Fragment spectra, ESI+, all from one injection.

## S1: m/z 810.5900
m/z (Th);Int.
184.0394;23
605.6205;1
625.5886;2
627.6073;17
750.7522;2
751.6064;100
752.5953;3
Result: Composition C46H85NO8P+; not identified further. This scan alone may not settle the call. Retention 2987 s.

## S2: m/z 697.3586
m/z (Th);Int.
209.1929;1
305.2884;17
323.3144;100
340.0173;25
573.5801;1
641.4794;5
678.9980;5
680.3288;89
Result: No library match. Ranked ion formulas (unconfirmed): C37H53N4O7S+ (81% of fragment height). Retention 2994 s.

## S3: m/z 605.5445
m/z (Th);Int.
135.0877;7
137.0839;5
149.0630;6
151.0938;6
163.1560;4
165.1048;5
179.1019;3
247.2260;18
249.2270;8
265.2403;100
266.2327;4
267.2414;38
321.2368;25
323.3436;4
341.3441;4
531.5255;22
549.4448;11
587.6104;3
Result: Composition C39H73O4+; not identified further. This scan alone may not settle the call. Retention 3025 s.

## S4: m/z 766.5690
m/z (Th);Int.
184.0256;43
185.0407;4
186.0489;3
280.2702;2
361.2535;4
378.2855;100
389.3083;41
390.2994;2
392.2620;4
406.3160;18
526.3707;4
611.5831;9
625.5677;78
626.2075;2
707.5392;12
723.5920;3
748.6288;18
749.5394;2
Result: Composition C44H81NO7P+; not identified further. Class: Glycerophospholipids. This scan alone may not settle the call. Confidence 0.92. Retention 2999 s.

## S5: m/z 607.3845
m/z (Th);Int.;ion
95.0848;4;
97.1004;2;
109.1003;2;
121.0999;1;
123.1158;1;
135.1155;1;
383.1363;4;C22H24O4P+
439.1992;30;C26H32O4P+
495.2610;100;C30H40O4P+
551.3235;32;C34H48O4P+
607.3851;5;C38H56O4P+ precursor
Result: C38H56O4P+; most likely C38H55O4P as [M+H]+. No structure assigned. Class: Organic phosphoric acids and derivatives. Confidence 0.87. Retention 2967 s.
Chance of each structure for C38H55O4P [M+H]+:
  16% CC(C)(C)c1ccc(OP(=O)(Oc2ccc(C(C)(C)C)cc2C(C)(C)C)Oc2ccc(C(C)(C)C)cc2C(C)(C)C)cc1 (in silico)
  4% (2-tert-butylphenyl) bis(2,4-ditert-butylphenyl) phosphate, CC(C)(C)c1ccc(OP(=O)(Oc2ccccc2C(C)(C)C)Oc2ccc(C(C)(C)C)cc2C(C)(C)C)c(C(C)(C)C)c1
  80% not listed

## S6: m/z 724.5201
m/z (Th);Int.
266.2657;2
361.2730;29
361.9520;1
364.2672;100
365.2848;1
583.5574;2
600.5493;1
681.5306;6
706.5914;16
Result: Tentative composition C41H75NO7P+. Retention 3018 s.

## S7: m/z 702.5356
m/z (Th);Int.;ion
266.2972;1;
311.2780;1;
339.3174;25;
364.2967;100;C26H38N+
390.2935;3;
392.3145;6;C24H42NO3+
684.6068;15;
Result: C39H77NO7P+; most likely C39H76NO7P as [M+H]+. No structure assigned. This scan alone may not settle the call. Confidence 0.92. Retention 3005 s.

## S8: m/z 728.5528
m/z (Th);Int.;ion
339.3033;22;C25H39+
364.2704;11;
365.3182;4;
390.2739;100;C20H41NO4P+
390.9280;4;
392.2883;3;
587.5795;2;
710.5979;15;
Result: Tentative composition C41H79NO7P+. Confidence 0.72. Retention 2953 s.

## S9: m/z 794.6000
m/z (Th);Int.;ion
184.0255;78;
184.9044;3;
508.3878;2;
526.3603;4;C29H53NO5P+
611.6694;1;
639.6246;2;
653.5799;100;C44H77O3+
654.6290;1;
734.5889;1;
735.5855;20;C44H82NO5P+•
Result: Tentative composition C46H85NO7P+. Confidence 0.64. Retention 2988 s.

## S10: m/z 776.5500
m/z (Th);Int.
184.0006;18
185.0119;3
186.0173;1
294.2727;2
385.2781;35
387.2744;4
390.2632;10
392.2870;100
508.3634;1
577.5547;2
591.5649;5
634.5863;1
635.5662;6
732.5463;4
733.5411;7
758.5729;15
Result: Composition C45H79NO7P+; not identified further. Retention 3021 s.

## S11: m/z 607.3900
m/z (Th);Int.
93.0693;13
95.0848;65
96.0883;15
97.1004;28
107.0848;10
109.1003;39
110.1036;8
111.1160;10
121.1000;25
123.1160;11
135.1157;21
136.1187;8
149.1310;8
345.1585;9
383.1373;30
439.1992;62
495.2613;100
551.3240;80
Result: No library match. No formula scored well. Small ions: 149.1310 C11H17+, 135.1157 C10H15+, 123.1160 C9H15+, 121.1000 C9H13+, 111.1160 C8H15+, 109.1003 C8H13+, 107.0848 C8H11+, 97.1004 C7H13+, 95.0848 C7H11+, 93.0693 C7H9+. Retention 3042 s.

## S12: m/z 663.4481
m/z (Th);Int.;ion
339.9692;5;
356.0667;4;
416.3745;5;
439.1992;14;C26H32O4P+
495.2611;100;C30H40O4P+
551.3229;44;C34H48O4P+
607.3806;8;
Result: Likely Tris(2,4-di-tert-butylphenyl)phosphate, CC(C)(C)c1ccc(OP(=O)(Oc2ccc(C(C)(C)C)cc2C(C)(C)C)Oc2ccc(C(C)(C)C)cc2C(C)(C)C)c(C(C)(C)C)c1 or a close isomer (C42H63O4P, [M+H]+). Confidence 0.75. Retention 2946 s.
Chance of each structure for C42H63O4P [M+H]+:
  40% Tris(2,4-di-tert-butylphenyl)phosphate, CC(C)(C)c1ccc(OP(=O)(Oc2ccc(C(C)(C)C)cc2C(C)(C)C)Oc2ccc(C(C)(C)C)cc2C(C)(C)C)c(C(C)(C)C)c1
  4% tris(3,5-ditert-butylphenyl) phosphate, CC(C)(C)c1cc(OP(=O)(Oc2cc(C(C)(C)C)cc(C(C)(C)C)c2)Oc2cc(C(C)(C)C)cc(C(C)(C)C)c2)cc(C(C)(C)C)c1
  56% not listed

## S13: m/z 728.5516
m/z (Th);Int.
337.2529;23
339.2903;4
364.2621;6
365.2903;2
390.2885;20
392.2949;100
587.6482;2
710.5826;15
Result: Tentative composition C41H79NO7P+. Retention 3014 s.

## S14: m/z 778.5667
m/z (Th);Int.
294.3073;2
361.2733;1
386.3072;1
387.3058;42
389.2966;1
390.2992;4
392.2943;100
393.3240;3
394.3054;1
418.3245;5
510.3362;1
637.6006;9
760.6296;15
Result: Composition C45H81NO7P+; not identified further. This scan alone may not settle the call. Retention 3033 s.

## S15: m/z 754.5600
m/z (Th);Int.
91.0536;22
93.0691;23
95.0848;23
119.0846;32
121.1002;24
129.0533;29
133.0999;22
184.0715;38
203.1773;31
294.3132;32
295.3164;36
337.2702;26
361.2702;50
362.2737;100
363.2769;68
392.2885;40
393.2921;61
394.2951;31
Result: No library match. No formula scored well. Small ions: 133.0999 C10H13+, 129.0533 C6H9O3+, 121.1002 C9H13+, 119.0846 C9H11+, 95.0848 C7H11+, 93.0691 C7H9+, 91.0536 C7H7+. Possible markers: 91.0536 (benzyl or tropylium). Retention 2985 s.

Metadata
Organism or sample type: Homo sapiens
Mass spectrometer: LTQ Orbitrap Velos
Preparation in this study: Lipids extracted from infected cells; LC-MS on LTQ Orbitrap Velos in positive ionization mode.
Sample: dose: MOI 5; strain: 2B4; time: 24 h post-infection; material: cells; method: lipidomics, positive ionization, LTQ Orbitrap Velos; treatment: icSARS-CoV infection
Study: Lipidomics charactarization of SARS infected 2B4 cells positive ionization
